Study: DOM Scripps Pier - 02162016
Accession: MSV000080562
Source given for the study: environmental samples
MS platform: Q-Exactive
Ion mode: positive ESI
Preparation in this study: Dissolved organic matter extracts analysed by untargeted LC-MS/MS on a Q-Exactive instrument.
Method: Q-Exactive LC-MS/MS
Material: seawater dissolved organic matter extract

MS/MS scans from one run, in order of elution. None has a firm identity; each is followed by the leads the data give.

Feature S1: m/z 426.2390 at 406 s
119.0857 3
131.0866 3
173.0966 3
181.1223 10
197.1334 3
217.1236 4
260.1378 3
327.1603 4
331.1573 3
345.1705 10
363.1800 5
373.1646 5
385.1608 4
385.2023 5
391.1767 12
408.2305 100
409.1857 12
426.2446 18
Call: Formula candidates: C24H32N3O4+ (60% of fragment height). The first would be C24H31N3O4 as [M+H]+. Under C24H32N3O4+: main product ions: 408.2305 C24H30N3O3+, 327.1603 C20H23O4+, 181.1223 C11H17O2+. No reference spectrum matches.

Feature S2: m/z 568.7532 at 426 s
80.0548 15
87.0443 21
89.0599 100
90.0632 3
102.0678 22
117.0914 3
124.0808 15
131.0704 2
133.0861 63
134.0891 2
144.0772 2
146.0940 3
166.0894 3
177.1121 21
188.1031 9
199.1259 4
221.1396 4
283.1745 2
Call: Low-mass fragments fit 133.0861 C6H13O3+, 89.0599 C4H9O2+, 87.0443 C4H7O2+. Possible markers: 133.0861 (polyethylene glycol unit), 89.0599 (polyethylene glycol unit). Formula: undetermined. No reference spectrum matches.

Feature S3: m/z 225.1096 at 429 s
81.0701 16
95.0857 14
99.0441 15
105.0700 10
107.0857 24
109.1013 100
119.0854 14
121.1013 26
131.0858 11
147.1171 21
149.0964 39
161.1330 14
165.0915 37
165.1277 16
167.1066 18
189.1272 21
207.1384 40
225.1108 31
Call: Tentative composition C10H18NaO4+.
Peak formulas, by exact mass: 81.0701 = C6H9+ | 95.0857 = C7H11+ | 99.0441 = C5H7O2+ | 105.0700 = C8H9+ | 107.0857 = C8H11+ | 109.1013 = C8H13+ | 119.0854 = C9H11+ | 121.1013 = C9H13+ | 131.0858 = C10H11+ loss of H7NaO4 | 149.0964 = C10H13O+ loss of H5NaO3 | 165.0915 = C10H13O2+ loss of H5NaO2 | 167.1066 = C10H15O2+ loss of H3NaO2 | 225.1108 = C10H18NaO4+ precursor

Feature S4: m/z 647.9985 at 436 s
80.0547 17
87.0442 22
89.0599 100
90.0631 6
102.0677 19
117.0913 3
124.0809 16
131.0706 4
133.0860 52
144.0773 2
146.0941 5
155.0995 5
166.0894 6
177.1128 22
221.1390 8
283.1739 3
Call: Low-mass fragments fit 133.0860 C6H13O3+, 89.0599 C4H9O2+, 87.0442 C4H7O2+. Possible markers: 133.0860 (polyethylene glycol unit), 89.0599 (polyethylene glycol unit). Formula: undetermined. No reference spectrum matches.

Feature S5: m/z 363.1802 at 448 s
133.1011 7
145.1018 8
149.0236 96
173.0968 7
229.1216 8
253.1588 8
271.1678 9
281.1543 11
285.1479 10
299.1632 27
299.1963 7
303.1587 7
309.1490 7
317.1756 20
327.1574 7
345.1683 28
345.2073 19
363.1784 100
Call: Neutral losses: CH2O2 to 317.1756, CH2O2 + H2O to 299.1632. Low-mass fragments fit 145.1018 C11H13+, 133.1011 C10H13+. Formula: undetermined. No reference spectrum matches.

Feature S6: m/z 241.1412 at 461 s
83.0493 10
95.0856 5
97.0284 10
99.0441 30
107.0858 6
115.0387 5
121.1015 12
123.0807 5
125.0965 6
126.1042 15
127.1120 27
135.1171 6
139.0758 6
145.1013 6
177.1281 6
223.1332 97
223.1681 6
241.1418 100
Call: Low-mass fragments fit 127.1120 C8H15O+, 115.0387 C5H7O3+. Formula: undetermined. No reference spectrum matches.

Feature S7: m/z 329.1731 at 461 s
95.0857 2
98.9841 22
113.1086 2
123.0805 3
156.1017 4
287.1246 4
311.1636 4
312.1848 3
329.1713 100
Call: Neutral losses: H2O to 311.1636. Low-mass fragments fit 95.0857 C7H11+. Formula: undetermined. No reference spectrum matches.

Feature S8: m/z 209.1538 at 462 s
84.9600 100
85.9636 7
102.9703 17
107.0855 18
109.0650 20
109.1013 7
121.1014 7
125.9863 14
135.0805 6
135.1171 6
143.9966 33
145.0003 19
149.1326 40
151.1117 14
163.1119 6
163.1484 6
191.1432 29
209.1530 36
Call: The ion is C13H21O2+. A better scan would help confirm this. Much of the strong signal is not assigned to this ion.

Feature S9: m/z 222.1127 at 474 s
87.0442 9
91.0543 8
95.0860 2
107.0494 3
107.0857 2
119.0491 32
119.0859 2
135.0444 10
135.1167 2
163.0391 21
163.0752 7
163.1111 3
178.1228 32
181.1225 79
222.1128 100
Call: The ion is C12H16NO3+.
Peak formulas, by exact mass: 87.0442 = C4H7O2+ | 91.0543 = C7H7+ | 119.0491 = C8H7O+ | 135.0444 = C8H7O2+ loss of C4H9NO | 163.0391 = C9H7O3+ loss of C3H9N | 163.0752 = C10H11O2+ loss of C2H5NO | 163.1111 = C11H15O+ loss of CHNO2 | 178.1228 = C11H16NO+ loss of CO2 | 222.1128 = C12H16NO3+ precursor

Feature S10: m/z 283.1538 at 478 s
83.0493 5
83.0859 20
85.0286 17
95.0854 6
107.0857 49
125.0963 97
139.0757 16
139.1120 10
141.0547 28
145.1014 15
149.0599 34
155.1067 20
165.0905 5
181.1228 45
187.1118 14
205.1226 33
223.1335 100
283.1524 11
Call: Ion C15H23O5+, likely [M+H]+ of C15H22O5; structure open.
Peak formulas, by exact mass: 83.0493 = C5H7O+ | 83.0859 = C6H11+ | 85.0286 = C4H5O2+ | 95.0854 = C7H11+ | 107.0857 = C8H11+ | 125.0963 = C8H13O+ | 139.0757 = C8H11O2+ | 139.1120 = C9H15O+ | 141.0547 = C7H9O3+ | 145.1014 = C11H13+ | 149.0599 = C9H9O2+ | 155.1067 = C9H15O2+ | 165.0905 = C10H13O2+ | 181.1228 = C11H17O2+ | 187.1118 = C13H15O+ loss of C2H8O4 | 205.1226 = C13H17O2+ loss of C2H6O3 | 223.1335 = C13H19O3+ loss of C2H4O2 | 283.1524 = C15H23O5+ precursor

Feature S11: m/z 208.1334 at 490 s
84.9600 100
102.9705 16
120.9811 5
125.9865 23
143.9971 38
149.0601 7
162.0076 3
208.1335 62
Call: Tentative composition C12H18NO2+. Much of the strong signal is not assigned to this ion.

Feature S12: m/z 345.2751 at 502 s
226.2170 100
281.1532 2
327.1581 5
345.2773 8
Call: Ion C18H37N2O4+, likely [M+H]+ of C18H36N2O4; structure open. Class: Carboxylic acids and derivatives.
Possible structures for C18H36N2O4 [M+H]+ (probability): CCCCCCCCCCCC(=O)NCCN(CCO)CC(=O)O 0.41 | something else 0.59
Peak formulas, by exact mass: 226.2170 = C14H28NO+ | 345.2773 = C18H37N2O4+ precursor

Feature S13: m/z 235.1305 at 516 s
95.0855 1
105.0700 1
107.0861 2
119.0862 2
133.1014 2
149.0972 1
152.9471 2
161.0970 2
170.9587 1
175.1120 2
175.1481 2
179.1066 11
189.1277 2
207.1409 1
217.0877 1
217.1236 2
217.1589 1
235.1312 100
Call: Tentative composition C12H20NaO3+. This spectrum alone may not be enough to confirm it.
Peak formulas, by exact mass: 95.0855 = C7H11+ | 105.0700 = C8H9+ | 107.0861 = C8H11+ | 119.0862 = C9H11+ | 133.1014 = C10H13+ | 149.0972 = C10H13O+ loss of C2H7NaO2 | 161.0970 = C11H13O+ loss of CH7NaO2 | 175.1120 = C12H15O+ loss of H5NaO2 | 179.1066 = C11H15O2+ loss of CH5NaO | 235.1312 = C12H20NaO3+ precursor

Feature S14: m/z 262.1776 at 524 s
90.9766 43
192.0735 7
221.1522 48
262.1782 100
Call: Tentative composition C14H25NNaO2+. Another ion of the same compound would help confirm this.

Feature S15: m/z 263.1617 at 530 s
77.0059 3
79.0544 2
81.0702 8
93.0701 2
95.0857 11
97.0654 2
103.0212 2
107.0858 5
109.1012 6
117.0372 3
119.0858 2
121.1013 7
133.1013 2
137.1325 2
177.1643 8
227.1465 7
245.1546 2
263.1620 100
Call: Ion C14H24NaO3+, likely [M+Na]+ of C14H24O3; structure open. Another ion of the same compound would help confirm this.
Peak formulas, by exact mass: 79.0544 = C6H7+ | 81.0702 = C6H9+ | 93.0701 = C7H9+ | 95.0857 = C7H11+ | 97.0654 = C6H9O+ | 107.0858 = C8H11+ | 109.1012 = C8H13+ | 119.0858 = C9H11+ | 121.1013 = C9H13+ | 133.1013 = C10H13+ | 137.1325 = C10H17+ | 177.1643 = C13H21+ loss of CH3NaO3 | 263.1620 = C14H24NaO3+ precursor

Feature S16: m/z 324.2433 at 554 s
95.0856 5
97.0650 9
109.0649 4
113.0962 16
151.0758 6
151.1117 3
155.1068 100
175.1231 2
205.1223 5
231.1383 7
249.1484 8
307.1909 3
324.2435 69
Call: Low-mass fragments fit 113.0962 C7H13O+, 97.0650 C6H9O+, 95.0856 C7H11+. Formula: undetermined. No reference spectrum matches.

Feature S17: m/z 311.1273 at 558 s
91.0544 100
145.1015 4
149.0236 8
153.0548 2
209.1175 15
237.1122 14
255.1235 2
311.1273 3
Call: Tentative composition C19H19O4+.
Peak formulas, by exact mass: 91.0544 = C7H7+ | 149.0236 = C8H5O3+ | 311.1273 = C19H19O4+ precursor

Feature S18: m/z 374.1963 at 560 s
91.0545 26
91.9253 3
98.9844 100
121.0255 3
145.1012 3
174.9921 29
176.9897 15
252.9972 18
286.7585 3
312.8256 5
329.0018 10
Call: Tentative composition C21H28NO5+. A better scan would help confirm this. Much of the strong signal is not assigned to this ion.

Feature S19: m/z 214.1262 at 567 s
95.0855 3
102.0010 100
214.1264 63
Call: Ion C11H20NOS+, likely [M+H]+ of C11H19NOS; structure open.
Possible structures for C11H19NOS [M+H]+ (probability): Octhilinone, CCCCCCCCn1sccc1=O 0.22 | something else 0.78
Peak formulas, by exact mass: 102.0010 = C3H4NOS+ | 214.1264 = C11H20NOS+ precursor

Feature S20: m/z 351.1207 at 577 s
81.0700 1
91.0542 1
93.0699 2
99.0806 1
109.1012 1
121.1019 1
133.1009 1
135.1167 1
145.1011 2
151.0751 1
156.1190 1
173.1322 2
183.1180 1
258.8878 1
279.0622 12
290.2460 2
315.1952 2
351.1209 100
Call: Formula candidates: C14H24O8P+ (78% of fragment height); C19H20NaO5+ (78% of fragment height). The first would be C14H23O8P as [M+H]+. Under C14H24O8P+: main product ions: 279.0622 C10H16O7P+, 183.1180 C14H15+, 173.1322 C13H17+, 151.0751 C9H11O2+, 145.1011 C11H13+, 135.1167 C10H15+, 133.1009 C10H13+, 121.1019 C9H13+, 109.1012 C8H13+, 99.0806 C6H11O+, 93.0699 C7H9+, 91.0542 C7H7+, 81.0700 C6H9+. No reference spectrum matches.

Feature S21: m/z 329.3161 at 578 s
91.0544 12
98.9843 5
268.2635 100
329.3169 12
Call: Tentatively N,N-dimethyl-3-(tetradecanoylamino)propan-1-amine oxide, CCCCCCCCCCCCCC(=O)NCCC[N+](C)(C)[O-] or a related isomer (C19H40N2O2, [M+H]+). Class: Fatty Acyls.
Possible structures for C19H40N2O2 [M+H]+ (probability): N,N-dimethyl-3-(tetradecanoylamino)propan-1-amine oxide, CCCCCCCCCCCCCC(=O)NCCC[N+](C)(C)[O-] 0.56 | something else 0.44
Peak formulas, by exact mass: 91.0544 = C7H7+ | 268.2635 = C17H34NO+ loss of C2H7NO | 329.3169 = C19H41N2O2+ precursor

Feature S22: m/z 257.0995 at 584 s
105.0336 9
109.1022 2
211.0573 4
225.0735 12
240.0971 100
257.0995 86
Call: Ion C16H17OS+, likely [M+H]+ of C16H16OS; structure open.
Possible structures for C16H16OS [M+H]+ (probability): 3-ethyl-8-methyl-6H-benzo[c]thiochromene 5-oxide, CCc1ccc2c(c1)S(=O)Cc1cc(C)ccc1-2 0.04 | 2,9,9-trimethylthioxanthene 10-oxide, Cc1ccc2c(c1)C(C)(C)c1ccccc1S2=O 0.03 | CCc1ccc2c(c1)S(=O)c1cc(CC)ccc1-2 (in silico) 0.03 | something else 0.90
Peak formulas, by exact mass: 105.0336 = C7H5O+ | 211.0573 = C14H11S+ loss of C2H6O | 225.0735 = C15H13S+ loss of CH4O | 240.0971 = C16H16S+• | 257.0995 = C16H17OS+ precursor

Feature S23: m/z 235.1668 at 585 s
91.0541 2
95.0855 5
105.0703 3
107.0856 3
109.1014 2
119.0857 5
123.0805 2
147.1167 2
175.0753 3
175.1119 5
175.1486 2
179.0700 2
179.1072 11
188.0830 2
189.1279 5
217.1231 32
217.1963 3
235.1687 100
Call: The ion is C13H24NaO2+. Another ion of the same compound would help confirm this.

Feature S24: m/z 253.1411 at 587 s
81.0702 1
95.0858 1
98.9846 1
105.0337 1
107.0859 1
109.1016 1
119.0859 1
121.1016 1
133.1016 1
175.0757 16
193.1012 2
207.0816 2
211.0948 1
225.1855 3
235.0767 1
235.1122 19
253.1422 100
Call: Tentative composition C12H22NaO4+. A better scan would help confirm this.

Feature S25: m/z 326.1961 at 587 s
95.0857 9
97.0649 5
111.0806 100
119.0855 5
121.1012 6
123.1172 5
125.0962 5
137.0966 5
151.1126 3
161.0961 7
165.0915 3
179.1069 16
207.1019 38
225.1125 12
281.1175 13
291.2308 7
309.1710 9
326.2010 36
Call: Ion C17H28NO5+, likely [M+NH4]+ of C17H24O5; structure open.
Peak formulas, by exact mass: 95.0857 = C7H11+ | 97.0649 = C6H9O+ | 111.0806 = C7H11O+ | 119.0855 = C9H11+ | 121.1012 = C9H13+ | 123.1172 = C9H15+ | 125.0962 = C8H13O+ | 137.0966 = C9H13O+ | 161.0961 = C11H13O+ | 179.1069 = C11H15O2+ | 207.1019 = C12H15O3+ | 225.1125 = C12H17O4+ | 309.1710 = C17H25O5+ loss of NH3
